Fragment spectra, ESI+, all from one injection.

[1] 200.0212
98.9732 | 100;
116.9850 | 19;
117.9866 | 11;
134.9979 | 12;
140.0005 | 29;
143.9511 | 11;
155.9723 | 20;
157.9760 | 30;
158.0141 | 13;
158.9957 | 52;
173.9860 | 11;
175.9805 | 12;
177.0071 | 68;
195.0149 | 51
Probably not a sample metabolite as such: calcium adduct ion, CaC6H10NO4+. Confidence 0.97. Eluted at 0.4 min.

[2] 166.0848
84.9581 | 8;
102.9634 | 5;
107.0866 | 6;
120.0807 | 100 [C8H10N+ (loss of CH2O2)];
123.0401 | 12;
124.0209 | 4;
124.0452 | 5;
124.0921 | 8;
125.9834 | 11;
126.0153 | 5;
147.9575 | 6;
148.9752 | 5;
149.0620 | 11;
166.0845 | 84 [C9H12NO2+ (precursor)]
Best ion formula, uncertain: C9H12NO2+. The call may need more than this one scan. Confidence 0.64. Eluted at 0.6 min.
Chance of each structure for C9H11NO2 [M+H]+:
  49% Phenylalanine, NC(Cc1ccccc1)C(=O)O
  51% not listed

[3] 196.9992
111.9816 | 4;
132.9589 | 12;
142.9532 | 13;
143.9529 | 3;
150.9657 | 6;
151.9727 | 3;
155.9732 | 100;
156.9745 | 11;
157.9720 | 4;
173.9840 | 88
Reads as inorganic or metal-containing ion. Confidence 0.80. Eluted at 0.5 min.

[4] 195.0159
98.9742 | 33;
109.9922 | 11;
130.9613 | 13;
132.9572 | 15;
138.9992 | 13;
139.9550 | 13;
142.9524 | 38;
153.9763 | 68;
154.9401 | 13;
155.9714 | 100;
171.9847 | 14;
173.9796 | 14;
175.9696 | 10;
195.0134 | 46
Reads as inorganic or metal-containing ion. Confidence 0.80. Eluted at 0.4 min.

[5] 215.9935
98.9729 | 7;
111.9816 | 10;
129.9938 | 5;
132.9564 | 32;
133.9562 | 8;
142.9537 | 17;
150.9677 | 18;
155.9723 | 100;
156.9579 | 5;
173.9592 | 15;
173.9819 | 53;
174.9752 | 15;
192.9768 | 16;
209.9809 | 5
Reads as inorganic or metal-containing ion. Confidence 0.80. Eluted at 0.9 min.

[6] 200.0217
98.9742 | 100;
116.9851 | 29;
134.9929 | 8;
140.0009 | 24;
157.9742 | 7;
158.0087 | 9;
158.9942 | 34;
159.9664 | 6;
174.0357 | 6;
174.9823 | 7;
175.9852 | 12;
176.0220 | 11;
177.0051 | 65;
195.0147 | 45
Probably not a sample metabolite as such: calcium adduct ion, CaC6H10NO4+. Confidence 0.97. Eluted at 0.8 min.

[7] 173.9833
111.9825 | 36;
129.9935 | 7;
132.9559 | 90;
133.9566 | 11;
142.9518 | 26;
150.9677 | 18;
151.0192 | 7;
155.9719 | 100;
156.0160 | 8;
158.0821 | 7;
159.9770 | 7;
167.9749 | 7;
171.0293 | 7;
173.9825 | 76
Reads as inorganic or metal-containing ion. Confidence 0.80. Eluted at 1.0 min.

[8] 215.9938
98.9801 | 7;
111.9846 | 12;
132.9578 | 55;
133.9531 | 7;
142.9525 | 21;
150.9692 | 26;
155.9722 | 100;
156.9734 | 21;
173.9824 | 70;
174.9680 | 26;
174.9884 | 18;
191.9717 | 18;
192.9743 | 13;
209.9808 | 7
Reads as inorganic or metal-containing ion. Confidence 0.80. Eluted at 0.4 min.

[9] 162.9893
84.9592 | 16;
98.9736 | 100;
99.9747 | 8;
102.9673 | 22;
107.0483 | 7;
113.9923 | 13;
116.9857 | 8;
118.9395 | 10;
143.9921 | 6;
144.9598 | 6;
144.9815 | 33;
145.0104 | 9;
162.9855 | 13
Reads as inorganic or metal-containing ion. Confidence 0.80. Eluted at 1.1 min.

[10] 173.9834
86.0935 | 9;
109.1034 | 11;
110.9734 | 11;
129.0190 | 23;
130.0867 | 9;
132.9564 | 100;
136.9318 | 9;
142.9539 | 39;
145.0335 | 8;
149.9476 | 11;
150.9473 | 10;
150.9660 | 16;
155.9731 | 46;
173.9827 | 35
Reads as inorganic or metal-containing ion. This scan alone may not settle the call. Confidence 0.78. Eluted at 0.4 min.

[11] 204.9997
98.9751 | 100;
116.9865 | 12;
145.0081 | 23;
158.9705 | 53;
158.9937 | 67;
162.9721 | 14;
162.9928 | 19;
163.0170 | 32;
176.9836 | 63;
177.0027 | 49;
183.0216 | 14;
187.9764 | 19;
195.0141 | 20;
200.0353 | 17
Best ion formula, uncertain: C6H6ClN2O4+. This scan alone may not settle the call. Eluted at 0.8 min.

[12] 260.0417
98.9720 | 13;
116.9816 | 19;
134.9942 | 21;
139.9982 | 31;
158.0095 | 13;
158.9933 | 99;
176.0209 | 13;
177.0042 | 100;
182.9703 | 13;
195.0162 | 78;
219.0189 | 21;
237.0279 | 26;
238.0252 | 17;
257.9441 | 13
Probably not a sample metabolite as such: calcium adduct ion, CaC8H14NO6+. Confidence 0.95. Eluted at 0.6 min.

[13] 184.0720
86.0952 | 10 [C5H12N+ (loss of H3PO4)];
115.9746 | 1;
119.0184 | 1;
123.0532 | 1;
124.0474 | 2;
124.9984 | 17 [C2H6O4P+ (loss of C3H9N)];
125.0488 | 1;
136.0750 | 1;
137.0762 | 2;
143.0113 | 1;
160.9712 | 1;
166.0556 | 3;
179.0388 | 2;
184.0717 | 100 [C5H15NO4P+ (precursor)]
Best ion formula, uncertain: C5H15NO4P+. Confidence 0.68. Eluted at 0.3 min.

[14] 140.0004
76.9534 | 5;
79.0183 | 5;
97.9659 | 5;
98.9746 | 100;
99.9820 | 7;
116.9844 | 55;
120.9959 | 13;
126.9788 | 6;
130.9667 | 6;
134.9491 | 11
Reads as inorganic or metal-containing ion. Confidence 0.80. Eluted at 1.1 min.

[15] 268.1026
136.0607 | 100 [C5H6N5+ protonated adenine];
137.0447 | 9 [C5H5N4O+ (loss of C5H9NO3)];
268.1030 | 67 [C10H14N5O4+ (precursor)]
[M+H]+ of C10H13N5O4, probably Adenosine, Nc1ncnc2c1ncn2C1OC(CO)C(O)C1O. Likely class: Purine nucleosides. Confidence 0.83. Eluted at 0.3 min.
Chance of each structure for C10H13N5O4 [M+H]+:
  83% Adenosine, Nc1ncnc2c1ncn2C1OC(CO)C(O)C1O
  17% not listed

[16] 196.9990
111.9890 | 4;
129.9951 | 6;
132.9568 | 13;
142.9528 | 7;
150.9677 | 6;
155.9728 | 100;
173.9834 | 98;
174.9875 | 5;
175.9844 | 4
Reads as inorganic or metal-containing ion. Confidence 0.80. Eluted at 1.1 min.

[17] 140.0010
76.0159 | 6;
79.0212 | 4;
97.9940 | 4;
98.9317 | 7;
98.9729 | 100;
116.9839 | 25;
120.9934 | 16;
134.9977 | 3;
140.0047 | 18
Reads as inorganic or metal-containing ion. Confidence 0.80. Eluted at 0.5 min.

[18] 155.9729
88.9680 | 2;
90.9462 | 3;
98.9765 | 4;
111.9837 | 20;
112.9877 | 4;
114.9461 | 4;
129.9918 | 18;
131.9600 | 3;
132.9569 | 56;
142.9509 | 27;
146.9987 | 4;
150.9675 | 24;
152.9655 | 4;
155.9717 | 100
Reads as inorganic or metal-containing ion. Confidence 0.80. Eluted at 1.1 min.

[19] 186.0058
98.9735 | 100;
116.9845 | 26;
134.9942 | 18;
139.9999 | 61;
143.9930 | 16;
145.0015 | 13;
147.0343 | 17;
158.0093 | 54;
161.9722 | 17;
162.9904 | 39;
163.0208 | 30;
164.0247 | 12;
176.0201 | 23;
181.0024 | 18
Probably not a sample metabolite as such: calcium adduct ion, CaC6H7N2ONa+. Confidence 0.91. Eluted at 0.7 min.

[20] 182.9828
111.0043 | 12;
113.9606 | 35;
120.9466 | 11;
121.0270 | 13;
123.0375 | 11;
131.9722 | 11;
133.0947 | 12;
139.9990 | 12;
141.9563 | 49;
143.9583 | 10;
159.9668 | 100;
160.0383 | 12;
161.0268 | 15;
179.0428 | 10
Reads as inorganic or metal-containing ion. This scan alone may not settle the call. Confidence 0.76. Eluted at 1.1 min.

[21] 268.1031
136.0381 | 3;
136.0602 | 100;
137.0447 | 5 [C5H5N4O+ (loss of C5H9NO3)];
137.0642 | 15;
176.9790 | 6;
202.8714 | 4;
268.1013 | 54 [C10H14N5O4+ (precursor)]
[M+H]+ of C10H13N5O4; a weak lead is Adenosine, Nc1ncnc2c1ncn2C1OC(CO)C(O)C1O or something close to it. Likely class: Purine nucleosides. This scan alone may not settle the call. Confidence 0.55. Eluted at 1.1 min.
Chance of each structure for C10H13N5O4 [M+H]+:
  26% Adenosine, Nc1ncnc2c1ncn2C1OC(CO)C(O)C1O
  8% 2-(6-aminopurin-9-yl)-5-methoxyoxolane-3,4-diol, COC1OC(n2cnc3c(N)ncnc32)C(O)C1O
  3% 2-(hydroxymethyl)-5-(2-imino-1H-purin-9-yl)oxolane-3,4-diol, N=c1nc2c(c[nH]1)ncn2C1OC(CO)C(O)C1O
  63% not listed

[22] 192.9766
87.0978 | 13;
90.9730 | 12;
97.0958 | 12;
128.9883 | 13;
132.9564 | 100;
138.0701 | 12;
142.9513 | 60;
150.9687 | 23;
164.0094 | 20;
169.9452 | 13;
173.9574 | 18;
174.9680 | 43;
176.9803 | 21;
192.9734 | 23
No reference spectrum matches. Formula: undetermined. Mass differences fit C2H4O2 to 132.9564. Eluted at 0.6 min.

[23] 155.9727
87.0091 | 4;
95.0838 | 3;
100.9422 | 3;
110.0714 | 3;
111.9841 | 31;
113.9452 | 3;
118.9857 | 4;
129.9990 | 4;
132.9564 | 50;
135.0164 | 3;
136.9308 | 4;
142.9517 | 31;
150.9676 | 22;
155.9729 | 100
Reads as inorganic or metal-containing ion. Confidence 0.80. Eluted at 0.4 min.

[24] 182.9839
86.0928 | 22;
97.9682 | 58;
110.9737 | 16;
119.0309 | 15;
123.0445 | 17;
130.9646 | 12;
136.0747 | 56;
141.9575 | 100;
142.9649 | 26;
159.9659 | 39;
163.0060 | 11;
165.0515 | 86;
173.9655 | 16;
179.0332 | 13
Reads as inorganic or metal-containing ion. This scan alone may not settle the call. Confidence 0.72. Eluted at 0.5 min.

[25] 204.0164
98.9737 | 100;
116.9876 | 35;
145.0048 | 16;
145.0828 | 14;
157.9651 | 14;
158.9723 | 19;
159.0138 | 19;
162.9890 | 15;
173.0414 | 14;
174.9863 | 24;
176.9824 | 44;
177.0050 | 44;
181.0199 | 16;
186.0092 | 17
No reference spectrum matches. Formula: undetermined. Mass differences fit HCN to 177.0050. Eluted at 0.6 min.

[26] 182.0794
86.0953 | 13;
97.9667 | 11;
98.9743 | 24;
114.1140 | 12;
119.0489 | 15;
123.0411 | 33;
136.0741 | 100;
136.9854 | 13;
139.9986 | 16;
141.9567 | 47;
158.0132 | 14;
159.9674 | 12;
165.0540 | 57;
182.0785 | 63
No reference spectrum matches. Formula: undetermined. Mass differences fit CH2O2 to 136.0741. Eluted at 0.4 min.

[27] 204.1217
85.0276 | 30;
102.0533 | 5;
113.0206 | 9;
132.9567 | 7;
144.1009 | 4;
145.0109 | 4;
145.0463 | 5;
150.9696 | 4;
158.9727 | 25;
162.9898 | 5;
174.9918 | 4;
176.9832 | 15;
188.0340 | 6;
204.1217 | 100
The ion is C9H18NO4+. This scan alone may not settle the call. Eluted at 0.3 min.

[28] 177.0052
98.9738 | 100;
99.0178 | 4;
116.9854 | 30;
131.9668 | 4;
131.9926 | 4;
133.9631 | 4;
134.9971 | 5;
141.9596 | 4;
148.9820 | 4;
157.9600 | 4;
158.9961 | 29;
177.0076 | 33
Reads as inorganic or metal-containing ion. Confidence 0.80. Eluted at 0.7 min.

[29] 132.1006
86.0950 | 93 [C5H12N+ (loss of CH2O2)];
90.0530 | 11;
132.1005 | 100 [C6H14NO2+ (precursor)]
[M+H]+ of C6H13NO2; a weak lead is Leucine, CC(C)CC(N)C(=O)O or something close to it. Confidence 0.55. Eluted at 0.3 min.
Chance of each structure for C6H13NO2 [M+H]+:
  55% Leucine, CC(C)CC(N)C(=O)O
  6% Isoleucine, CCC(C)C(N)C(=O)O
  39% not listed

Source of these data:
Species: Mus musculus
Acquired on: maXis
Health: autism spectrum disorder model
Title: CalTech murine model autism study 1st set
